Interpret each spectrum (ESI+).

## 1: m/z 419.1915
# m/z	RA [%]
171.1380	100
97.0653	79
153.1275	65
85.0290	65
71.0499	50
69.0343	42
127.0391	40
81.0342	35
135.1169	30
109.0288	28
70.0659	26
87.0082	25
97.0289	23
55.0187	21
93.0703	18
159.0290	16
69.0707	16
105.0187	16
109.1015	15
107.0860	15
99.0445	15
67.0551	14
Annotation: By mass alone: 171.1380 C10H19O2+, 159.0290 C6H7O5+, 153.1275 C10H17O+, 135.1169 C10H15+, 127.0391 C6H7O3+, 109.1015 C8H13+, 109.0288 C6H5O2+, 107.0860 C8H11+, 105.0187 C3H5O4+, 99.0445 C5H7O2+, 97.0653 C6H9O+, 97.0289 C5H5O2+, 93.0703 C7H9+, 87.0082 C3H3O3+. Formula: undetermined. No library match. Collision energy 27.5.

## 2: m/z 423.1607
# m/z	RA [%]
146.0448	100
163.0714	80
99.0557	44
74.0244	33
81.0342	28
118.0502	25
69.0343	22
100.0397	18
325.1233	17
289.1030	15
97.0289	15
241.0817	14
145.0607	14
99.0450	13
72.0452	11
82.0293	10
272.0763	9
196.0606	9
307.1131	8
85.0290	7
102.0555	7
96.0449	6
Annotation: Likely formula C16H26N2O11 ([M+H]+, ion C16H27N2O11+). Collision energy 27.5.
Annotated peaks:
307.1131 C11H19N2O8+
289.1030 C11H17N2O7+
272.0763 C11H14NO7+
241.0817 C10H13N2O5+
196.0606 C9H10NO4+
163.0714 C5H11N2O4+
146.0448 C5H8NO4+
145.0607 C5H9N2O3+
118.0502 C4H8NO3+
102.0555 C4H8NO2+
100.0397 C4H6NO2+
99.0557 C4H7N2O+
99.0450 C5H7O2+
97.0289 C5H5O2+
96.0449 C5H6NO+
85.0290 C4H5O2+
82.0293 C4H4NO+
81.0342 C5H5O+
74.0244 C2H4NO2+
72.0452 C3H6NO+
69.0343 C4H5O+
Possible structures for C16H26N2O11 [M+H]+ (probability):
0.13 O=C(NC1OCC=C1CO)C(O)CC(NC1(CO)OCC(O)C(O)C1O)C(=O)O
0.12 O=C(NC1OCC=C1CO)C(O)CC(NCC1(O)OCC(O)C(O)C1O)C(=O)O
0.05 NC(CC(O)C(=O)NC1OCC=C1COC1OC(CO)C(O)C(O)C1O)C(=O)O (in silico)
0.70 other

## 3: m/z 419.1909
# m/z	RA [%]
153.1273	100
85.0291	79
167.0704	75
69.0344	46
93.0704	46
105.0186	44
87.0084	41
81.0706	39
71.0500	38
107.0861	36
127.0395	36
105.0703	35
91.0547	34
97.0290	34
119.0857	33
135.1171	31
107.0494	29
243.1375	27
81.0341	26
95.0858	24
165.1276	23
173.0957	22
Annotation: Likely formula C19H30O10 ([M+H]+, ion C19H31O10+). Collision energy 27.5.
Annotated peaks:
243.1375 C16H19O2+
173.0957 C12H13O+
167.0704 C9H11O3+
165.1276 C11H17O+
153.1273 C10H17O+
135.1171 C10H15+
127.0395 C6H7O3+
119.0857 C9H11+
107.0861 C8H11+
107.0494 C7H7O+
105.0703 C8H9+
105.0186 C3H5O4+
97.0290 C5H5O2+
95.0858 C7H11+
93.0704 C7H9+
91.0547 C7H7+
87.0084 C3H3O3+
85.0291 C4H5O2+
81.0706 C6H9+
81.0341 C5H5O+
71.0500 C4H7O+
69.0344 C4H5O+

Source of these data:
Organism listed for the study: Hemerocallis fulva
Instrument: Q Exactive
Project: Reference metabolome of Hemerocallis fulva, several tissues, redundant spectra removed
